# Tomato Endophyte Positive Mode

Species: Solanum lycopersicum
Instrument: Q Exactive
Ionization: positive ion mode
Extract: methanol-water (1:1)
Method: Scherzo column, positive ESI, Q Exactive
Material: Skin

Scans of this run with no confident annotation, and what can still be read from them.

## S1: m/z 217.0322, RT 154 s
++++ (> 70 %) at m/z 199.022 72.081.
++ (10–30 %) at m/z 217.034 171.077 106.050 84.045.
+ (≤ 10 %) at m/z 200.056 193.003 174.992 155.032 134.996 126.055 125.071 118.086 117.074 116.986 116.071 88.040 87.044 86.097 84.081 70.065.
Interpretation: Likely formula C6H10O7 ([M+Na]+, ion C6H10NaO7+). Much of the strong signal is not assigned to this ion.

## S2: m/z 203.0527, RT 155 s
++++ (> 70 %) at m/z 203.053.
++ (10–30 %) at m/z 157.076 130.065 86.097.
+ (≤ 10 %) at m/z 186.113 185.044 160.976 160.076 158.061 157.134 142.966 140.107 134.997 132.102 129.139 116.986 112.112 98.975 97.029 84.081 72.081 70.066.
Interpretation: Small ions: 157.076 C10H9N2+, 130.065 C9H8N+. Often a marker: 130.065 (indole methylene); isomers are possible.

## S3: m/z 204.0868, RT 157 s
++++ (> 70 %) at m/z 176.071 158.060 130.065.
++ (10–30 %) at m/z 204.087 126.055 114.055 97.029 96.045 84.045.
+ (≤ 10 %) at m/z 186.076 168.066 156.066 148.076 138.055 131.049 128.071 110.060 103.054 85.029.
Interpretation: Composition C8H14NO5+; not identified further. Much of the strong signal is not assigned to this ion.

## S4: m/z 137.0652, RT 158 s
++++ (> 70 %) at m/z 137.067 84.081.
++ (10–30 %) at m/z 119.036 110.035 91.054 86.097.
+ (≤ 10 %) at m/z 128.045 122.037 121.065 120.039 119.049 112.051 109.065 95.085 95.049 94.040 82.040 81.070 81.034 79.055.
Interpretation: Tentative composition C5H6N5+. What was isolated is the M+1 isotope of that ion.

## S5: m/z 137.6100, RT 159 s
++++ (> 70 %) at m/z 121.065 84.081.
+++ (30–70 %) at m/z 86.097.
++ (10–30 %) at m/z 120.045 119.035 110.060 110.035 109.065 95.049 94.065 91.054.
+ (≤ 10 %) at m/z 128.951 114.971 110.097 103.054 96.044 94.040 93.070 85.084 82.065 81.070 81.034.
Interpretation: No confident match or formula.

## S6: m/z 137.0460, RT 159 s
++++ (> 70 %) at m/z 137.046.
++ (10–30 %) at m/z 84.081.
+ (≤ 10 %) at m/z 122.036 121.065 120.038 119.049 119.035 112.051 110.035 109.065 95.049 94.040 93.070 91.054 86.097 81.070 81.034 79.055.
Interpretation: Likely formula C5H4N4O ([M+H]+, ion C5H5N4O+).

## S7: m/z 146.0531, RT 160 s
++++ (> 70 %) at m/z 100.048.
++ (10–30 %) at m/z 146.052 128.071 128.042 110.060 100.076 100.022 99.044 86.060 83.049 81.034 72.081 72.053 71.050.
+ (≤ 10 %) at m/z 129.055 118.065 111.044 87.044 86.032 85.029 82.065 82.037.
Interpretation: Composition C6H9O4+; not identified further. What was isolated is the M+1 isotope of that ion.

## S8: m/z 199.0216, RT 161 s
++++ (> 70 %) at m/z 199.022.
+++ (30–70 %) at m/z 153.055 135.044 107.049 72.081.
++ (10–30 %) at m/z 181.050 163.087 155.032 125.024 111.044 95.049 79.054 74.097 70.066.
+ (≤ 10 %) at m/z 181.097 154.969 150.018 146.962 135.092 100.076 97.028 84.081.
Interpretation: Precursor loses CO2 to 155.032. Small ions: 97.028 C5H5O2+.

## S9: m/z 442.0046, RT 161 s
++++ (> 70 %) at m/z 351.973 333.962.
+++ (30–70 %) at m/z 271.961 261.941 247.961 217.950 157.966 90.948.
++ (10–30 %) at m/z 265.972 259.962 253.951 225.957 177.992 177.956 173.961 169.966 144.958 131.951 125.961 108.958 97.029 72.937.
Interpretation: Likely inorganic or metal-containing ion.

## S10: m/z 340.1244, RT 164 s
++++ (> 70 %) at m/z 171.065 [C8H11O4+ loss of C4H11NO6] 85.029 [C4H5O2+].
+++ (30–70 %) at m/z 157.050 [C7H9O4+ loss of C5H13NO6] 111.044 [C6H7O2+] 83.049 [C5H7O+] 71.013 [C3H3O2+].
++ (10–30 %) at m/z 189.076 [C8H13O5+ loss of C4H9NO5] 175.060 [C7H11O5+ loss of C5H11NO5] 161.079 160.076 [C10H10NO+ loss of C2H12O9] 143.070 [C7H11O3+ loss of C5H11NO7] 117.018 [C4H5O4+] 97.065 [C6H9O+].
+ (≤ 10 %) at m/z 127.039 [C6H7O3+] 126.066 125.060 [C7H9O2+] 113.060 [C6H9O2+] 113.023 [C5H5O3+] 110.071 99.044 [C5H7O2+] 97.028 [C5H5O2+] 95.049 [C6H7O+].
Interpretation: Likely formula C12H18O10 ([M+NH4]+, ion C12H22NO10+).
Possible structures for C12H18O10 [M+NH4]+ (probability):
Lepidimoic acid, CC1OC(O)C(OC2OC(C(=O)O)=CC(O)C2O)C(O)C1O, p=0.17
CC(O)C(O)C(O)C(C=O)OC1OC(C(=O)O)=CC(O)C1O, p=0.03
none of these, p=0.80

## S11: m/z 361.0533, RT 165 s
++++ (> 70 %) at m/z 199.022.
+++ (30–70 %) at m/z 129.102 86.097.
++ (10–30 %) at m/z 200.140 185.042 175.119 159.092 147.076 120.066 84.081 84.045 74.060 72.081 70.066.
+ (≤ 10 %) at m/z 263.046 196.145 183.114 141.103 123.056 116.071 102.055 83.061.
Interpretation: Formula candidates: C9H15N4NaO8P+, score 0.16. Small ions: 159.092 C10H11N2+, 147.076 C5H11N2O3+, 141.103 C7H13N2O+, 129.102 C6H13N2O+, 123.056 C6H7N2O+, 120.066 C4H10NO3+, 116.071 C5H10NO2+, 102.055 C4H8NO2+, 86.097 C5H12N+, 84.081 C5H10N+, 84.045 C4H6NO+, 83.061 C4H7N2+, 74.060 C3H8NO+, 72.081 C4H10N+, 70.066 C4H8N+. Often a marker: 159.092 (tryptophan immonium), 86.097 (leucine or isoleucine immonium), 84.081 (lysine or pipecolate immonium); isomers are possible.

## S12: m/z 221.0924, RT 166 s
++++ (> 70 %) at m/z 204.066 [C11H10NO3+ loss of NH3] 176.071 [C10H10NO2+ loss of CH3NO] 158.060 [C10H8NO+ loss of CH5NO2].
+++ (30–70 %) at m/z 130.065 [C9H8N+ loss of C2H5NO3].
++ (10–30 %) at m/z 175.087 [C10H11N2O+ loss of CH2O2].
+ (≤ 10 %) at m/z 221.094 [precursor] 203.083 157.076 [C10H9N2+ loss of CH2O2 + H2O] 136.076 132.045 [C8H6NO+ loss of C3H7NO2] 104.053.
Interpretation: [M+H]+ of C11H12N2O3; best candidate, uncertain: Oxindolylalanine, NC(CC1C(=O)Nc2ccccc21)C(=O)O.
Possible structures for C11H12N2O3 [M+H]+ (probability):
Oxindolylalanine, NC(CC1C(=O)Nc2ccccc21)C(=O)O, p=0.60
2-amino-3-(5-hydroxy-1H-indol-4-yl)propanoic acid, NC(Cc1c(O)ccc2[nH]ccc12)C(=O)O, p=0.04
3-(4-oxo-2,3-dihydro-1H-quinazolin-2-yl)propanoic acid, O=C(O)CCC1NC(=O)c2ccccc2N1, p=0.03
none of these, p=0.33

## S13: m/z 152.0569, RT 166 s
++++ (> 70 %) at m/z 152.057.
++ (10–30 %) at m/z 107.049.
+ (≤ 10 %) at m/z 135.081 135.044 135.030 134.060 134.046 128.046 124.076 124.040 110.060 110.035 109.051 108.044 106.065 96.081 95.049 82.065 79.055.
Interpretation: Composition C5H6N5O+; not identified further.

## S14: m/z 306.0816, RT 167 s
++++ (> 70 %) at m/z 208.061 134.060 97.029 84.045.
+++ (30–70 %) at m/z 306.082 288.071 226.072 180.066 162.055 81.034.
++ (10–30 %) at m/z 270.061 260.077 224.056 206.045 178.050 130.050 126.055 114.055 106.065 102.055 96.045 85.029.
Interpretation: Probably not a sample metabolite as such: calcium adduct ion, CaC5H20N3O9+.

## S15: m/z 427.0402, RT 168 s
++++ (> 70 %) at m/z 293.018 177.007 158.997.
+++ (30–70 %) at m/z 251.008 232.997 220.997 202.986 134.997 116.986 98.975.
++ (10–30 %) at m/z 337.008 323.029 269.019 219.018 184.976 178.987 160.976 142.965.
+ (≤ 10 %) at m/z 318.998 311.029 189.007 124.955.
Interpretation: Formula candidates: C10H21O14P2+, score 0.65; C11H15N4O12S+, score 0.22. Top candidate: [M+H]+ of C10H20O14P2. If C10H21O14P2+: peaks explained: 337.008 C7H15O11P2+, 323.029 C7H17O10P2+, 318.998 C7H13O10P2+, 311.029 C6H17O10P2+, 293.018 C6H15O9P2+, 269.019 C4H15O9P2+, 251.008 C4H13O8P2+, 232.997 C4H11O7P2+, 220.997 C3H11O7P2+, 219.018 C4H13O6P2+, 202.986 C3H9O6P2+, 189.007 C3H11O5P2+, 184.976 C3H7O5P2+, 178.987 CH9O6P2+, 177.007 C2H11O5P2+, 160.976 CH7O5P2+, 158.997 C2H9O4P2+, 142.965 CH5O4P2+, 124.955 CH3O3P2+, 116.986 H7O3P2+. Precursor loses C6H8O6 to 251.008.

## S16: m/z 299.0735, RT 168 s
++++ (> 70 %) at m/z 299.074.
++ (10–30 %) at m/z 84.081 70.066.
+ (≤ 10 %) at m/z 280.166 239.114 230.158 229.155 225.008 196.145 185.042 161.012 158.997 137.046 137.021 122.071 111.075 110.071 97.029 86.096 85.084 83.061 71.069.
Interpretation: Precursor loses C6H10O5 to 137.021. Small ions: 122.071 C6H8N3+, 110.071 C5H8N3+, 97.029 C5H5O2+, 86.096 C5H12N+, 84.081 C5H10N+, 83.061 C4H7N2+, 70.066 C4H8N+. Often a marker: 110.071 (histidine immonium), 84.081 (lysine or pipecolate immonium), 70.066 (proline immonium); isomers are possible.

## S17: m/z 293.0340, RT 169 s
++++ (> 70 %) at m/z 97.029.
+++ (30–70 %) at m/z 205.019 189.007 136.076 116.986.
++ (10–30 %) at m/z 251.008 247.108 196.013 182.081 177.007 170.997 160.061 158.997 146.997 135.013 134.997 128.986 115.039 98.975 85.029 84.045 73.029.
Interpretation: Probably not a sample metabolite as such: calcium adduct ion, CaC9H16NO5Cl+.

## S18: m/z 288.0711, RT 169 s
++++ (> 70 %) at m/z 134.060 [C8H8NO+ loss of C3H6O7] 97.029 [C5H5O2+ loss of C6H9NO6] 84.045 [C4H6NO+].
+++ (30–70 %) at m/z 226.071 [C10H12NO5+ loss of CH2O3] 208.061 [C10H10NO4+ loss of CH4O4] 180.066 [C9H10NO3+ loss of C2H4O5] 162.055 [C9H8NO2+ loss of C2H6O6] 81.034 [C5H5O+] 72.081 [C4H10N+].
++ (10–30 %) at m/z 270.061 [C11H12NO7+ loss of H2O] 224.056 [C10H10NO5+ loss of CH2O2 + H2O] 206.045 [C10H8NO4+ loss of CH6O4] 199.144 171.149 136.076 [C8H10NO+ loss of C3H4O7] 130.050 [C5H8NO3+ loss of C6H6O5] 106.065 [C7H8N+ loss of C4H6O8] 96.045 [C5H6NO+ loss of C6H8O7] 86.097 85.029 [C4H5O2+] 70.066 [C4H8N+].
+ (≤ 10 %) at m/z 288.071 [precursor].
Interpretation: Tentative composition C11H14NO8+. A better scan would help confirm this.

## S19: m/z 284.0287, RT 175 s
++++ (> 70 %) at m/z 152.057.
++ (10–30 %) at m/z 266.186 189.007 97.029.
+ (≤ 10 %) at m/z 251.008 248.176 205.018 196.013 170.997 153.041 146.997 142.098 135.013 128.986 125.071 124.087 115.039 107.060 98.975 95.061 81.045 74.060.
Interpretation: Small ions: 97.029 C5H5O2+, 81.045 C4H5N2+.

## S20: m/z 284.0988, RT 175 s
++++ (> 70 %) at m/z 152.057 [C5H6N5O+ loss of C5H8O4].
++ (10–30 %) at m/z 266.186 97.029 [C5H5O2+ loss of C5H9N5O3].
+ (≤ 10 %) at m/z 251.008 248.176 205.019 196.013 189.007 170.997 153.041 [C5H5N4O2+ loss of C5H9NO3] 146.997 142.098 [C6H12N3O+ loss of C4H2N2O4] 128.986 125.071 [C6H9N2O+ loss of C4H5N3O4] 124.087 [C6H10N3+ loss of C4H4N2O5] 116.986 115.039 107.060 [C6H7N2+ loss of C4H7N3O5] 98.975 95.060 81.045 [C4H5N2+] 74.060.
Interpretation: Likely formula C10H13N5O5 ([M+H]+, ion C10H14N5O5+).

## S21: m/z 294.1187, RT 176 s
++++ (> 70 %) at m/z 120.081 [C8H10N+ loss of C3H10O8].
+++ (30–70 %) at m/z 147.077 130.050 [C5H8NO3+ loss of C6H12O5].
++ (10–30 %) at m/z 258.097 [C11H16NO6+ loss of 2 H2O] 230.103 [C10H16NO5+ loss of CH2O2 + H2O] 150.092 [C9H12NO+ loss of C2H8O7] 84.045 [C4H6NO+].
+ (≤ 10 %) at m/z 294.117 [precursor] 277.118 276.142 276.108 [C11H18NO7+ loss of H2O] 248.113 [C10H18NO6+ loss of CH2O2] 212.092 196.097 [C10H14NO3+ loss of CH6O5] 165.102 131.049 114.092 103.054 101.071 84.081 72.081 [C4H10N+].
Interpretation: Likely formula C11H19NO8 ([M+H]+, ion C11H20NO8+). Class: Carboxylic acids and derivatives.
Possible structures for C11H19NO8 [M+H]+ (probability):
CC(C)C(NC(=O)C1OC(O)C(O)C(O)C1O)C(=O)O (in silico), p=0.12
CC(C)C(NC(=O)C(O)C(O)C(O)C(O)C=O)C(=O)O (in silico), p=0.04
none of these, p=0.84

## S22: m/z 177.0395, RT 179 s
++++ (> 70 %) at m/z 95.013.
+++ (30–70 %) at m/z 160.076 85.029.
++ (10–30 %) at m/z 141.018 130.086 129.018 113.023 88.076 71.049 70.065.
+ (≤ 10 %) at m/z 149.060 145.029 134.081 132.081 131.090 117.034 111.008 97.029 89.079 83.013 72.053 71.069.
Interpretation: Precursor loses 2 H2O to 141.018, CH2O2 + H2O to 113.023. Small ions: 113.023 C5H5O3+, 111.008 C5H3O3+, 97.029 C5H5O2+, 85.029 C4H5O2+, 71.049 C4H7O+.
